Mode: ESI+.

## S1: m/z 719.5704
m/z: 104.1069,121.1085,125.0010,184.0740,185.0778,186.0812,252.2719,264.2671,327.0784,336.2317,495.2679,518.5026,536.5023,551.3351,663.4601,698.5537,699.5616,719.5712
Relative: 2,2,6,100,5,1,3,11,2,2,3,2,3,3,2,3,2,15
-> C39H80N2O7P+; most likely C39H79N2O7P as [M+H]+. No structure assigned. RT = 741 s.
Annotated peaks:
125.0010 C2H6O4P+
184.0740 C5H15NO4P+
719.5712 C39H80N2O7P+ (precursor)

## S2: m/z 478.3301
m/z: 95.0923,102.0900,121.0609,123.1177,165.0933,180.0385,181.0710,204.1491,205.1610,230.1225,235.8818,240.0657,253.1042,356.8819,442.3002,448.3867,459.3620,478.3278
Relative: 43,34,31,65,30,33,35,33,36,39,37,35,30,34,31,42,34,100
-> Ion formula probably C24H49NO6P+. A better scan would help confirm this. RT = 739 s

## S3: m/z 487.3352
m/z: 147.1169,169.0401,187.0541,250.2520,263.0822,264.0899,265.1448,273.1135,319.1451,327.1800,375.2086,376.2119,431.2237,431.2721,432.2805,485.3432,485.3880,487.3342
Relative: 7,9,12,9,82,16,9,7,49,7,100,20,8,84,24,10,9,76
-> C30H48O3P+; most likely C30H47O3P as [M+H]+. No structure assigned. Likely class: Benzene and substituted derivatives. A better scan would help confirm this. RT = 730 s.
Chance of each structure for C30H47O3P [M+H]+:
CCP(=O)(Oc1ccc(C(C)(C)C)cc1C(C)(C)C)Oc1ccc(C(C)(C)C)cc1C(C)(C)C (in silico): 0.10
bis(2,4-ditert-butylphenyl) ethyl phosphite, CCOP(Oc1ccc(C(C)(C)C)cc1C(C)(C)C)Oc1ccc(C(C)(C)C)cc1C(C)(C)C: 0.04
bis(2,4-ditert-butyl-6-methylphenyl) hydrogen phosphite, Cc1cc(C(C)(C)C)cc(C(C)(C)C)c1OP(O)Oc1c(C)cc(C(C)(C)C)cc1C(C)(C)C: 0.03
other: 0.83
Annotated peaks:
147.1169 C11H15+
375.2086 C22H32O3P+
431.2721 C26H40O3P+
432.2805 C26H41O3P+•
487.3342 C30H48O3P+ (precursor)

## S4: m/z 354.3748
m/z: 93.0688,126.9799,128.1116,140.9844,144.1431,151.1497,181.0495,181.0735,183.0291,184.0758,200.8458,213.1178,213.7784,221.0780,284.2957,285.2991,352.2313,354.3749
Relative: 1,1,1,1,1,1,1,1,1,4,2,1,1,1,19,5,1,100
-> C23H48NO+; most likely C23H47NO as [M+H]+. No structure assigned. RT = 733 s.
Annotated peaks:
151.1497 C11H19+
284.2957 C18H38NO+
354.3749 C23H48NO+ (precursor)

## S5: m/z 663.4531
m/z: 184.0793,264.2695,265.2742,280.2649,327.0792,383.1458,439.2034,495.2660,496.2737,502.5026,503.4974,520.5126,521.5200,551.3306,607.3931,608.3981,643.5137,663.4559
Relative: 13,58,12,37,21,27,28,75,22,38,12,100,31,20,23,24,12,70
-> C42H64O4P+; most likely C42H63O4P as [M+H]+. No structure assigned. Much of the strong signal is not assigned to this ion. RT = 733 s

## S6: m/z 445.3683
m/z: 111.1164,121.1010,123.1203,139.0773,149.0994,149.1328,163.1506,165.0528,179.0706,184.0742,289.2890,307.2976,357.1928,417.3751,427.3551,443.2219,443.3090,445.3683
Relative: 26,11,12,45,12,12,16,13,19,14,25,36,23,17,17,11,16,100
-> Precursor loses CO to 417.3751. By mass alone: 149.1328 C11H17+, 121.1010 C9H13+, 111.1164 C8H15+. RT = 744 s

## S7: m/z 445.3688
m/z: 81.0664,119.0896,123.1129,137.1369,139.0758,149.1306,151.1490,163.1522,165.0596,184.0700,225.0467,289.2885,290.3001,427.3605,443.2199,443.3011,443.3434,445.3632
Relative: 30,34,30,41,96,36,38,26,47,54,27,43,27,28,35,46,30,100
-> Precursor loses H2O to 427.3605. By mass alone: 151.1490 C11H19+. RT = 746 s

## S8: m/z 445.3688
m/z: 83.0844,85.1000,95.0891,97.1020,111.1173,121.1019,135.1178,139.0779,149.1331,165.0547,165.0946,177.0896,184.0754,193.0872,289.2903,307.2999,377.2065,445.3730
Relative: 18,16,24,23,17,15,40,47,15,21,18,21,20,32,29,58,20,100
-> By mass alone: 149.1331 C11H17+, 135.1178 C10H15+, 121.1019 C9H13+, 111.1173 C8H15+, 97.1020 C7H13+. RT = 743 s

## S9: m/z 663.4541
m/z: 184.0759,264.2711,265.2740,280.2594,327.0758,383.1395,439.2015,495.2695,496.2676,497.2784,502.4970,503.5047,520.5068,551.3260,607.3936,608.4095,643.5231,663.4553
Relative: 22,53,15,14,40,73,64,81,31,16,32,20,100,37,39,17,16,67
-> Composition C42H64O4P+; not identified further. RT = 730 s

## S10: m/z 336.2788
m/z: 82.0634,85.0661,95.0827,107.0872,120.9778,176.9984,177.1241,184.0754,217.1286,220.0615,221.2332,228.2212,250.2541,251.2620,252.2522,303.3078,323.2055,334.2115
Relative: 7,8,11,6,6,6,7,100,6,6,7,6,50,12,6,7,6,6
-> By mass alone: 85.0661 C5H9O+. RT = 730 s

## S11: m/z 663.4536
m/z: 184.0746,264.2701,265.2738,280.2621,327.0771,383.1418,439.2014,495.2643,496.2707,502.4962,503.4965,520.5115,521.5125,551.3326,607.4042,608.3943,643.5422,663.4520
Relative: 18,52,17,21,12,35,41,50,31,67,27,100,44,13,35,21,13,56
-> Composition C42H64O4P+; not identified further. A better scan would help confirm this. Much of the strong signal is not assigned to this ion. RT = 732 s

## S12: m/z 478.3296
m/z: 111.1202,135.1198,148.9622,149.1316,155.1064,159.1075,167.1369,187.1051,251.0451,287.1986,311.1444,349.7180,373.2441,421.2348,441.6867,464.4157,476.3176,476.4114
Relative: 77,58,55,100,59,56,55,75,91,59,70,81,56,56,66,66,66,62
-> Ion formula probably C24H49NO6P+. A better scan would help confirm this. RT = 740 s

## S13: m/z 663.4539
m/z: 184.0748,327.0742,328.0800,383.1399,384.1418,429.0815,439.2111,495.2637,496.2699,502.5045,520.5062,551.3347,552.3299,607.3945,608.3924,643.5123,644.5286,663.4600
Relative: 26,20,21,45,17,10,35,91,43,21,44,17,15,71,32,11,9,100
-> Composition C42H64O4P+; not identified further. RT = 728 s

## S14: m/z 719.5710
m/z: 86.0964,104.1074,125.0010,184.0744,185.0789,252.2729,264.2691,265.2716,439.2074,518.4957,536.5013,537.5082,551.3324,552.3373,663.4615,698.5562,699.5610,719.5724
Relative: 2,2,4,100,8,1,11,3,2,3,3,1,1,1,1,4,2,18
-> C39H80N2O7P+; most likely C39H79N2O7P as [M+H]+. No structure assigned. A better scan would help confirm this. RT = 743 s.
Annotated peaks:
125.0010 C2H6O4P+
184.0744 C5H15NO4P+
264.2691 C18H34N+
719.5724 C39H80N2O7P+ (precursor)

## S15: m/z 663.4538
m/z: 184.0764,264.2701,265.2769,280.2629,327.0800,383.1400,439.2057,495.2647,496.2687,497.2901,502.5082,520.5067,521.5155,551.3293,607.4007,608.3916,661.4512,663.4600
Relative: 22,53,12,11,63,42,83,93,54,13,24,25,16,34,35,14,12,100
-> Composition C42H64O4P+; not identified further. RT = 729 s

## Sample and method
Source: Homo sapiens
Mass spectrometer: maXis 4G
Preparation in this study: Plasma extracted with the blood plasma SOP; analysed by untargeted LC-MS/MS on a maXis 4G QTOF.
Material: blood plasma
Clinical group: healthy
Title: Nobel twin study blood plasma
Repository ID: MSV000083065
